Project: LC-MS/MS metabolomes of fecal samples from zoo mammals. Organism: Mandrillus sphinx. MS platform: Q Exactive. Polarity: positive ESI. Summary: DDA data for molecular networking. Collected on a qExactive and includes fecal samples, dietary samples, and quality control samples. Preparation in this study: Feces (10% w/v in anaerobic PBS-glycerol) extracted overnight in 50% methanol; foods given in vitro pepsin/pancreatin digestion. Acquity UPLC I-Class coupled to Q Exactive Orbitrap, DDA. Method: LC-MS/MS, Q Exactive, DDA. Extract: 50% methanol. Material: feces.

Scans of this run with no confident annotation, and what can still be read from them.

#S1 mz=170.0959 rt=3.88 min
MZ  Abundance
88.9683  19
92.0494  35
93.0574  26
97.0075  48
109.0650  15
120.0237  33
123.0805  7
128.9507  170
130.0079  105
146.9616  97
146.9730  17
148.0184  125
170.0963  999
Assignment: Tentative composition C12H12N+.

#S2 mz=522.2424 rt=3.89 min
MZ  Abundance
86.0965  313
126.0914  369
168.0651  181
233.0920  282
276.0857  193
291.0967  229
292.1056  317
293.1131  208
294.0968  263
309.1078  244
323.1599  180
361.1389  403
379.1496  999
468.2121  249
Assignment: Tentative composition C25H36N3O9+. Another ion of the same compound would help confirm this. Estimated probability 0.68.
Peak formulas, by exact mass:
  86.0965 C5H12N+
  126.0914 C7H12NO+
  168.0651 C8H10NO3+
  233.0920 C12H13N2O3+
  276.0857 C14H14NO5+
  291.0967 C14H15N2O5+
  292.1056 C14H16N2O5+•
  293.1131 C14H17N2O5+
  294.0968 C14H16NO6+
  309.1078 C14H17N2O6+
  323.1599 C16H23N2O5+ (C9H13NO4 lost)
  361.1389 C18H21N2O6+ (C7H15NO3 lost)
  379.1496 C18H23N2O7+ (C7H13NO2 lost)
  468.2121 C25H30N3O6+ (3 H2O lost)

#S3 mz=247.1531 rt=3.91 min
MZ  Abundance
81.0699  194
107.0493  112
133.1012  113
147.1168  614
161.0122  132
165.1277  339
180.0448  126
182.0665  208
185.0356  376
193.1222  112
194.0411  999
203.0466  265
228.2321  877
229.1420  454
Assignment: Ion formula C12H23O5+; adduct and structure open. Another ion of the same compound would help confirm this.

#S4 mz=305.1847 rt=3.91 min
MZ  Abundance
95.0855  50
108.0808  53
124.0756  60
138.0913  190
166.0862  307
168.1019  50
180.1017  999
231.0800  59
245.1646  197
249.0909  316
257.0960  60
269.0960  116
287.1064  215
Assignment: Ion formula C17H25N2O3+; adduct and structure open. This scan alone may not settle the call. Estimated probability 0.96.
Peak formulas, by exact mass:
  95.0855 C7H11+
  108.0808 C7H10N+ (C10H15NO3 lost)
  124.0756 C7H10NO+ (C10H15NO2 lost)
  138.0913 C8H12NO+ (C9H13NO2 lost)
  166.0862 C9H12NO2+ (C8H13NO lost)
  168.1019 C9H14NO2+ (C8H11NO lost)
  180.1017 C10H14NO2+ (C7H11NO lost)
  245.1646 C15H21N2O+ (C2H4O2 lost)

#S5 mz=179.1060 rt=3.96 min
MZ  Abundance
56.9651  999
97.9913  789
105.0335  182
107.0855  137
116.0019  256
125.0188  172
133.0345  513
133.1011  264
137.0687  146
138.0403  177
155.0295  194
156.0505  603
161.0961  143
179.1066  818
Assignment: Ion C11H15O2+, likely [M+H]+ of C11H14O2; structure open. Some main peaks are unassigned, so the spectrum may be mixed.

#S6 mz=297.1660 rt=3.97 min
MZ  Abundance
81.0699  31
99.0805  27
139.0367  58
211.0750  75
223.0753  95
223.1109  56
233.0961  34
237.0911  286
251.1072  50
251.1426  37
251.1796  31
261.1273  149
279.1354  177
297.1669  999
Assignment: Tentative composition C14H26NaO5+. This scan alone may not settle the call.

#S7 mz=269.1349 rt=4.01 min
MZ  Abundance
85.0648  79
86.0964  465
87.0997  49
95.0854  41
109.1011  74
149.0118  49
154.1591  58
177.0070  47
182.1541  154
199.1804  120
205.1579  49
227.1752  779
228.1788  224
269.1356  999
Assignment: Small ions: 109.1011 C8H13+, 95.0854 C7H11+, 85.0648 C5H9O+. No confident formula. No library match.

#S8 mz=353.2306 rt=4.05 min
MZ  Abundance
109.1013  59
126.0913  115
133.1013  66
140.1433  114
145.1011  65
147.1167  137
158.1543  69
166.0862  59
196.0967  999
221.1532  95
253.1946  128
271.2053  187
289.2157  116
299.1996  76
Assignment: Ion C20H33O5+, likely [M+H]+ of C20H32O5; structure open. Some main peaks are unassigned, so the spectrum may be mixed.

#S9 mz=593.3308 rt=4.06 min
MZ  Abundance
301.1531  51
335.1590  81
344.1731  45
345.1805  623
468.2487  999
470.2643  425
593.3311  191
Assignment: Tentatively Urobilinogen, CCC1=C(C)C(Cc2[nH]c(Cc3[nH]c(CC4NC(=O)C(C)=C4CC)c(C)c3CCC(=O)O)c(CCC(=O)O)c2C)NC1=O (C33H44N4O6, [M+H]+). Estimated probability 0.57.
Candidates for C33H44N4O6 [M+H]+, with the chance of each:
  Urobilinogen, CCC1=C(C)C(Cc2[nH]c(Cc3[nH]c(CC4NC(=O)C(C)=C4CC)c(C)c3CCC(=O)O)c(CCC(=O)O)c2C)NC1=O: 0.57
  CCC=C(C)C(Cc1[nH]c(C=C2N=C(CC3NC(=O)C(C)=C3CC)C(C)=C2CCC(=O)O)c(CCC(=O)O)c1C)NC=O: 0.04
  CCC1=C(C)C(Cc2[nH]c(Cc3[nH]c(CC4NC(=O)C(CC)=C4C)c(C)c3CCC(=O)O)c(CCC(=O)O)c2C)NC1=O: 0.04
  none of these: 0.35
Peak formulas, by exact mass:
  335.1590 C17H23N2O5+
  345.1805 C19H25N2O4+
  468.2487 C26H34N3O5+ (C7H11NO lost)
  470.2643 C26H36N3O5+ (C7H9NO lost)
  593.3311 C33H45N4O6+ (precursor)

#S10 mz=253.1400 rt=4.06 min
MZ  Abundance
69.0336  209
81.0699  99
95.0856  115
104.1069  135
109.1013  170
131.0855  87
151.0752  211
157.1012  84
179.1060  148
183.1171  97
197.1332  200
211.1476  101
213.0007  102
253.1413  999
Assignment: Tentative composition C12H22NaO4+. Estimated probability 0.66.
Candidates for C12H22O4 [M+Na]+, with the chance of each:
  Dodecanedioic acid, O=C(O)CCCCCCCCCCC(=O)O: 0.26
  11-methoxy-11-oxoundecanoic acid, COC(=O)CCCCCCCCCC(=O)O: 0.06
  none of these: 0.68
Peak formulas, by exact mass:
  69.0336 C4H5O+ (C8H17NaO3 lost)
  81.0699 C6H9+ (C6H13NaO4 lost)
  95.0856 C7H11+ (C5H11NaO4 lost)
  109.1013 C8H13+ (C4H9NaO4 lost)
  131.0855 C10H11+ (C2H11NaO4 lost)
  151.0752 C9H11O2+ (C3H11NaO2 lost)
  157.1012 C12H13+ (H9NaO4 lost)
  179.1060 C11H15O2+ (CH7NaO2 lost)
  253.1413 C12H22NaO4+ (precursor)

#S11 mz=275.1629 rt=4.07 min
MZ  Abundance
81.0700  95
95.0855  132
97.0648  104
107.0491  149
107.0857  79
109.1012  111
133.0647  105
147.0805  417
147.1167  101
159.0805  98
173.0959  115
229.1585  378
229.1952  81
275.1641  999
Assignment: Tentatively Podocarpic acid, CC1(C(=O)O)CCCC2(C)c3cc(O)ccc3CCC12 (C17H22O3, [M+H]+). Estimated probability 0.53.
Candidates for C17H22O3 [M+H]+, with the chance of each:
  Podocarpic acid, CC1(C(=O)O)CCCC2(C)c3cc(O)ccc3CCC12: 0.53
  13-Hydroxy-8,11,13-podocarpatrien-18-oic acid, CC1(C(=O)O)CCCC2(C)c3ccc(O)cc3CCC12: 0.16
  none of these: 0.31
Peak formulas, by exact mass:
  81.0700 C6H9+ (C11H14O3 lost)
  95.0855 C7H11+ (C10H12O3 lost)
  97.0648 C6H9O+ (C11H14O2 lost)
  107.0491 C7H7O+ (C10H16O2 lost)
  107.0857 C8H11+ (C9H12O3 lost)
  109.1012 C8H13+ (C9H10O3 lost)
  133.0647 C9H9O+ (C8H14O2 lost)
  147.0805 C10H11O+ (C7H12O2 lost)
  147.1167 C11H15+ (C6H8O3 lost)
  159.0805 C11H11O+ (C6H12O2 lost)
  173.0959 C12H13O+ (C5H10O2 lost)
  229.1585 C16H21O+ (CH2O2 lost)
  275.1641 C17H23O3+ (precursor)

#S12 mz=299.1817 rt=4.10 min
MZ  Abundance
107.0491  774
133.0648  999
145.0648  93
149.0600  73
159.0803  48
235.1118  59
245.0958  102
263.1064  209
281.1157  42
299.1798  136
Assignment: Ion C14H28NaO5+, likely [M+Na]+ of C14H28O5; structure open. Another ion of the same compound would help confirm this. Estimated probability 0.83.
Peak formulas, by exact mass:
  107.0491 C7H7O+ (C7H21NaO4 lost)
  133.0648 C9H9O+ (C5H19NaO4 lost)
  299.1798 C14H28NaO5+ (precursor)

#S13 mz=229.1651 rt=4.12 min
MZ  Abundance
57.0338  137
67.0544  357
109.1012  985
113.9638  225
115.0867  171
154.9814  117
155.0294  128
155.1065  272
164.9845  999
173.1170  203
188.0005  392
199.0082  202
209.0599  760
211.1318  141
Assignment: Ion formula C10H21N4O2+; adduct and structure open. This scan alone may not settle the call.

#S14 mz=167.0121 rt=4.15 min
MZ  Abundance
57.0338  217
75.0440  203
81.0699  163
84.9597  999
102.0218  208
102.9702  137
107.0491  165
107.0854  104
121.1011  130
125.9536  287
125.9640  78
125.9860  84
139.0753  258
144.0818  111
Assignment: Likely inorganic or metal-containing ion. This scan alone may not settle the call. Estimated probability 0.78.

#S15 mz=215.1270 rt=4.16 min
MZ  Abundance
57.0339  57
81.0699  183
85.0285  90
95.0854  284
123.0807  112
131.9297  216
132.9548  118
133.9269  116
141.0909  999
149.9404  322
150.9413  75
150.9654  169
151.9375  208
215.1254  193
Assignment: Ion C11H19O4+, likely [M+H]+ of C11H18O4; structure open. Estimated probability 0.74.
Peak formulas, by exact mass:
  57.0339 C3H5O+ (C8H14O3 lost)
  81.0699 C6H9+ (C5H10O4 lost)
  85.0285 C4H5O2+ (C7H14O2 lost)
  95.0854 C7H11+ (C4H8O4 lost)
  123.0807 C8H11O+ (C3H8O3 lost)
  141.0909 C8H13O2+ (C3H6O2 lost)
  215.1254 C11H19O4+ (precursor)

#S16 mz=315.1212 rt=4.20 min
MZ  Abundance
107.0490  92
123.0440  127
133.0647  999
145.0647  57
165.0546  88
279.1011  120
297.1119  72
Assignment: [M+H]+ of C18H18O5; a weak lead is 6-Hydroxyenterolactone, O=C1OCC(Cc2cccc(O)c2)C1Cc1cc(O)ccc1O or something close to it. Estimated probability 0.52.
Candidates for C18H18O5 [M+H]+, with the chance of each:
  5-Hydroxyenterolactone, O=C1OCC(Cc2cccc(O)c2)C1Cc1cc(O)cc(O)c1: 0.26
  4'-Hydroxyenterolactone, O=C1OCC(Cc2ccc(O)c(O)c2)C1Cc1cccc(O)c1: 0.10
  4-Hydroxyenterolactone, O=C1OCC(Cc2cccc(O)c2)C1Cc1ccc(O)c(O)c1: 0.08
  6'-Hydroxyenterolactone, O=C1OCC(Cc2cc(O)ccc2O)C1Cc1cccc(O)c1: 0.04
  6-Hydroxyenterolactone, O=C1OCC(Cc2cccc(O)c2)C1Cc1cc(O)ccc1O: 0.04
  none of these: 0.48
Peak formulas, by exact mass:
  107.0490 C7H7O+
  123.0440 C7H7O2+ (C11H12O3 lost)
  133.0647 C9H9O+ (C9H10O4 lost)
  145.0647 C10H9O+ (C8H10O4 lost)
  165.0546 C9H9O3+ (C9H10O2 lost)
  279.1011 C18H15O3+ (2 H2O lost)
  297.1119 C18H17O4+ (H2O lost)

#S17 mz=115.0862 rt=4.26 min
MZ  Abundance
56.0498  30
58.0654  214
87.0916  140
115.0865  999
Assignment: Tentatively 1,3-Dimethyl-2-imidazolidinone, CN1CCN(C)C1=O (C5H10N2O, [M+H]+). Estimated probability 0.68.
Candidates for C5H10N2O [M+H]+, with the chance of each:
  1,3-Dimethyl-2-imidazolidinone, CN1CCN(C)C1=O: 0.68
  1-methylpiperazin-2-one, CN1CCNCC1=O: 0.07
  none of these: 0.25
Peak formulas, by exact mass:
  56.0498 C3H6N+ (C2H5NO lost)
  58.0654 C3H8N+ (C2H3NO lost)
  87.0916 C4H11N2+ (CO lost)
  115.0865 C5H11N2O+ (precursor)

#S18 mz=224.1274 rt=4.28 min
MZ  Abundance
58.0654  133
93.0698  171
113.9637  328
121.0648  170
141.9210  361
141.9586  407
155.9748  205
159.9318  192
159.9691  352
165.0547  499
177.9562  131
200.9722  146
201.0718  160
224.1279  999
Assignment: Ion formula C12H18NO3+; adduct and structure open. This scan alone may not settle the call. Some main peaks are unassigned, so the spectrum may be mixed.

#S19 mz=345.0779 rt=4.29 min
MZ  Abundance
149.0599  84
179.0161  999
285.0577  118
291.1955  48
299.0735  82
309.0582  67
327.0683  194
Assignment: Tentative composition C18H17O5S+. Estimated probability 0.79.
Peak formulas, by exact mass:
  149.0599 C9H9O2+ (C9H8O3S lost)
  179.0161 C9H7O2S+ (C9H10O3 lost)
  285.0577 C16H13O3S+ (C2H4O2 lost)
  299.0735 C17H15O3S+ (CH2O2 lost)
  309.0582 C18H13O3S+ (2 H2O lost)
  327.0683 C18H15O4S+ (H2O lost)

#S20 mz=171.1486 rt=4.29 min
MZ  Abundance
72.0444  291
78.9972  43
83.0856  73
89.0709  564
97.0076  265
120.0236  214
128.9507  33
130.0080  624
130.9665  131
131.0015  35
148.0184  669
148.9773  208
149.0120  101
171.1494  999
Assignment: Ion C9H19N2O+, likely [M+H]+ of C9H18N2O; structure open.

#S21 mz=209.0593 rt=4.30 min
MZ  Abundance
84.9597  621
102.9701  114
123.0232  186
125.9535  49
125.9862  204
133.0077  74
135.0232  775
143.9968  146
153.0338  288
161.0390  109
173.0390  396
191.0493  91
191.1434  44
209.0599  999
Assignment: Neutral losses: H2O to 191.0493, 2 H2O to 173.0390. No confident formula. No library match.

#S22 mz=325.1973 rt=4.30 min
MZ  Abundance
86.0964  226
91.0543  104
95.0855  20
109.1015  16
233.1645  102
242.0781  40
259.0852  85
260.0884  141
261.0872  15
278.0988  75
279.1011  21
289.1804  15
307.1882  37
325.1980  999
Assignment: Neutral losses: H2O to 307.1882. Small ions: 109.1015 C8H13+, 95.0855 C7H11+, 91.0543 C7H7+, 86.0964 C5H12N+. No confident formula. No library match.

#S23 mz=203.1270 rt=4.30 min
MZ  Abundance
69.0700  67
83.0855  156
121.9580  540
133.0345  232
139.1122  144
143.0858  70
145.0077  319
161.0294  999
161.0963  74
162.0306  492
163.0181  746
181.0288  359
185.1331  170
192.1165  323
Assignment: Ion C10H19O4+, likely [M+H]+ of C10H18O4; structure open. Some main peaks are unassigned, so the spectrum may be mixed.

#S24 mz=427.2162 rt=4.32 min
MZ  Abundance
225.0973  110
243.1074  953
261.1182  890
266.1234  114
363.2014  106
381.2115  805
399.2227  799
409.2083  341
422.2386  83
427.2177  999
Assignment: Neutral losses: H2O to 409.2083, CO to 399.2227, CH2O2 to 381.2115, CH2O2 + H2O to 363.2014. Tentative formulas, best first: C21H36N2O3PS+ 0.12. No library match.

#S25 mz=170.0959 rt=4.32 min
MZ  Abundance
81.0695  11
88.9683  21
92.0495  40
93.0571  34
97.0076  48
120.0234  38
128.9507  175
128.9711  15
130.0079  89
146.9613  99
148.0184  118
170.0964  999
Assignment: Tentative composition C12H12N+.

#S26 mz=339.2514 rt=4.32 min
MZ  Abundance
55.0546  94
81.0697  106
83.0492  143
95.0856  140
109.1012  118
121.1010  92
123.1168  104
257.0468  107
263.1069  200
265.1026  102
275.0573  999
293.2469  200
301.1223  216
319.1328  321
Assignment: Ion C20H35O4+, likely [M+H]+ of C20H34O4; structure open. Some main peaks are unassigned, so the spectrum may be mixed.

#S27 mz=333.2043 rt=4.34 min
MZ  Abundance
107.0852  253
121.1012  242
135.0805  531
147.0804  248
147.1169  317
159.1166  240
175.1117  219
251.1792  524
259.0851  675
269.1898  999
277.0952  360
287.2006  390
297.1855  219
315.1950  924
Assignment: Neutral losses: H2O to 315.1950, 2 H2O to 297.1855, CH2O2 to 287.2006, CH2O2 + H2O to 269.1898. Small ions: 159.1166 C12H15+, 147.1169 C11H15+, 135.0805 C9H11O+, 121.1012 C9H13+, 107.0852 C8H11+. No confident formula. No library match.

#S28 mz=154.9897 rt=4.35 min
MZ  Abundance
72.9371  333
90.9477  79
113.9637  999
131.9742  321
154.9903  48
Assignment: Likely inorganic or metal-containing ion. Estimated probability 0.80.

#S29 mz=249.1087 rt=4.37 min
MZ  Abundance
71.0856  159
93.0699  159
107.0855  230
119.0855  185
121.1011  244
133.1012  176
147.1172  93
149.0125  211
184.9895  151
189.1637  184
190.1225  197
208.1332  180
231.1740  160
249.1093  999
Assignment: Tentative composition C12H18NaO4+. This spectrum alone may not be enough to confirm it. Estimated probability 0.78.
Peak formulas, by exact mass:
  71.0856 C5H11+ (C7H7NaO4 lost)
  93.0699 C7H9+ (C5H9NaO4 lost)
  107.0855 C8H11+ (C4H7NaO4 lost)
  119.0855 C9H11+ (C3H7NaO4 lost)
  121.1011 C9H13+ (C3H5NaO4 lost)
  133.1012 C10H13+ (C2H5NaO4 lost)
  147.1172 C11H15+ (CH3NaO4 lost)
  249.1093 C12H18NaO4+ (precursor)
